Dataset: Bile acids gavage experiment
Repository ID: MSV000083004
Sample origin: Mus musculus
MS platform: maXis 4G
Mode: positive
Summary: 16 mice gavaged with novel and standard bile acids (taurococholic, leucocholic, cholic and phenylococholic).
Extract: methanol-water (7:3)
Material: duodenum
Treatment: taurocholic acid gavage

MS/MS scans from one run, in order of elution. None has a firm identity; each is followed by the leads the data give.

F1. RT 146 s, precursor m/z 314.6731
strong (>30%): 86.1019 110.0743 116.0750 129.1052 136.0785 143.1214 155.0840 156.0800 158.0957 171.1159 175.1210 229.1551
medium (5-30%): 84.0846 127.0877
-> No confident match or formula.

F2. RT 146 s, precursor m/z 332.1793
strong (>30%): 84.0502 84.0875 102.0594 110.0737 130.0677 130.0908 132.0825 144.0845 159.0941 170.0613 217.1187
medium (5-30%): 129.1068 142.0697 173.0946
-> Best ion formula, uncertain: C14H26N3O6+. This scan alone may not settle the call. Some main peaks are unassigned, so the spectrum may be mixed.

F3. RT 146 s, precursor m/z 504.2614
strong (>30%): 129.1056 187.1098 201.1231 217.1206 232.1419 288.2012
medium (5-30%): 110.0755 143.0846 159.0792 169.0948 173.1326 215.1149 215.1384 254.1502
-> By mass alone: 173.1326 C13H17+.

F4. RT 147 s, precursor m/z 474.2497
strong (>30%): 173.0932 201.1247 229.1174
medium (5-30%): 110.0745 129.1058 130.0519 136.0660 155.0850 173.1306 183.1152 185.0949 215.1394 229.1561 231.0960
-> Unknown.

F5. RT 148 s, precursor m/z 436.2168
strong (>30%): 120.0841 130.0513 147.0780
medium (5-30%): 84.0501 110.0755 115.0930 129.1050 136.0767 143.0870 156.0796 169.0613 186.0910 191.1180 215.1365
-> Best ion formula, uncertain: C20H30N5O6+. This scan alone may not settle the call.

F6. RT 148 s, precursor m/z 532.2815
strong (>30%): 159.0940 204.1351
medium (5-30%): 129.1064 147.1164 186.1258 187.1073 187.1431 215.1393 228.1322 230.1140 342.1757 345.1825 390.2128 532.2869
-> Best ion formula, uncertain: C25H38N7O6+. This scan alone may not settle the call. (p = 0.58).
Peak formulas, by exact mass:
m/z 532.2869 C25H38N7O6+ (precursor)
m/z 345.1825 C19H25N2O4+
m/z 342.1757 C14H24N5O5+
m/z 228.1322 C5H18N5O5+
m/z 215.1393 C10H19N2O3+
m/z 204.1351 C8H18N3O3+
m/z 187.1073 C8H15N2O3+
m/z 147.1164 C11H15+
Possible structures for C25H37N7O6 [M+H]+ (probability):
CC(N)C(=O)NC(C)C(=O)NC(Cc1c[nH]c2ccccc12)C(=O)NCC(=O)NC(CCCCN)C(=O)O 37%
something else 63%

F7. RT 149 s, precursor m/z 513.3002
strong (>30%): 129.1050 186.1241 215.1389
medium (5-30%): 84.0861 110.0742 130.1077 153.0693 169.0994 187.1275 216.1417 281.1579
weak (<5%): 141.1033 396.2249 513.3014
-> Ion C23H41N6O7+, likely [M+H]+ of C23H40N6O7; structure open. (p = 0.80).
Peak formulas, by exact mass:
m/z 513.3014 C23H41N6O7+ (precursor)
m/z 215.1389 C10H19N2O3+
m/z 186.1241 C8H16N3O2+
m/z 153.0693 C12H9+
m/z 141.1033 C7H13N2O+
Possible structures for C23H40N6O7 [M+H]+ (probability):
CC(=O)NC(C)C(=O)NCC(=O)NC(CCCCN)C(=O)N1CCCC1C(=O)NC(C(=O)O)C(C)C (in silico) 13%
something else 87%

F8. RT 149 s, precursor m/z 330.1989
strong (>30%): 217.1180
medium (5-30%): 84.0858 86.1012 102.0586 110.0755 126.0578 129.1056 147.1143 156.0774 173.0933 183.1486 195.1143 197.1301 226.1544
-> Best ion formula, uncertain: C15H28N3O5+. This scan alone may not settle the call. (p = 0.72).
Peak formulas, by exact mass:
m/z 226.1544 C11H20N3O2+
m/z 217.1180 C9H17N2O4+
m/z 197.1301 C10H17N2O2+
m/z 195.1143 C10H15N2O2+
m/z 183.1486 C10H19N2O+
m/z 173.0933 C7H13N2O3+
m/z 156.0774 C6H10N3O2+
Possible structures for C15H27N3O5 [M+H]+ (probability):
Ile-Thr-Pro, CCC(C)C(N)C(=O)NC(C(=O)N1CCCC1C(=O)O)C(C)O 11%
Ile-Pro-Thr, CCC(C)C(N)C(=O)N1CCCC1C(=O)NC(C(=O)O)C(C)O 10%
Leu-Thr-Pro, CC(C)CC(N)C(=O)NC(C(=O)N1CCCC1C(=O)O)C(C)O 6%
Leu-Pro-Thr, CC(C)CC(N)C(=O)N1CCCC1C(=O)NC(C(=O)O)C(C)O 6%
something else 67%

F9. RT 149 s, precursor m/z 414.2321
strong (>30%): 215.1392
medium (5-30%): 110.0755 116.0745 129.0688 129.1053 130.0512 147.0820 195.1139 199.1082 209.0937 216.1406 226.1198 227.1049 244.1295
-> Ion C18H32N5O6+, likely [M+H]+ of C18H31N5O6; structure open. (p = 0.76).
Peak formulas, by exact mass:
m/z 244.1295 C10H18N3O4+
m/z 226.1198 C10H16N3O3+
m/z 215.1392 C10H19N2O3+
m/z 209.0937 C10H13N2O3+
m/z 199.1082 C9H15N2O3+
m/z 195.1139 C10H15N2O2+
m/z 130.0512 C5H8NO3+
Possible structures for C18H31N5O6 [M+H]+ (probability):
CC(NC(=O)C(N)CCC(N)=O)C(=O)N1CCCC1C(=O)NC(C(=O)O)C(C)C (in silico) 8%
CC(N)C(=O)NC(CCC(N)=O)C(=O)N1CCCC1C(=O)NC(C(=O)O)C(C)C (in silico) 6%
something else 86%

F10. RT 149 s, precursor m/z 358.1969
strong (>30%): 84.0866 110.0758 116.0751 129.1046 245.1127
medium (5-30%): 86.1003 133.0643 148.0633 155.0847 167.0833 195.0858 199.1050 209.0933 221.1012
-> Best ion formula, uncertain: C16H28N3O6+. This scan alone may not settle the call. Some main peaks are unassigned, so the spectrum may be mixed.

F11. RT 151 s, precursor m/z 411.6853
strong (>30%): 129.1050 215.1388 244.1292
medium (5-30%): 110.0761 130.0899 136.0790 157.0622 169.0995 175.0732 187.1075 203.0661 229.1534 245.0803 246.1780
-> Unassigned.

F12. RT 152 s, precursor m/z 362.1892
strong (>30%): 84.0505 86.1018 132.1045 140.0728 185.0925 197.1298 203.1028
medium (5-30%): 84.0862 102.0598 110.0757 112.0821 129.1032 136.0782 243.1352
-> Composition C15H28N3O7+; not identified further. This scan alone may not settle the call. Some main peaks are unassigned, so the spectrum may be mixed.

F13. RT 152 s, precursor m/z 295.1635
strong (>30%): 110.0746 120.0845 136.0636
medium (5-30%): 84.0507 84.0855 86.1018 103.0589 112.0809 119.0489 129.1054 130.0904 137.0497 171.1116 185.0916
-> Ion C15H23N2O4+, likely [M+H]+ of C15H22N2O4; structure open. Some main peaks are unassigned, so the spectrum may be mixed.

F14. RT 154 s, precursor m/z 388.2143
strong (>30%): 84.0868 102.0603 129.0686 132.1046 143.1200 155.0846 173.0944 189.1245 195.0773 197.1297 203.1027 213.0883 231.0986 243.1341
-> Unassigned.

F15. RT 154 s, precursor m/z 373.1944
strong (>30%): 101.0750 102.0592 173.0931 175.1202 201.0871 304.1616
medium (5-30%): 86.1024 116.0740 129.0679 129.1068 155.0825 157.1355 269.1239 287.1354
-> Best ion formula, uncertain: C17H29N2O7+. This ion alone may not settle the call. (p = 0.72).
Peak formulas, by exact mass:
m/z 287.1354 C13H21NO6+•
m/z 201.0871 C8H13N2O4+
m/z 173.0931 C7H13N2O3+
m/z 155.0825 C7H11N2O2+
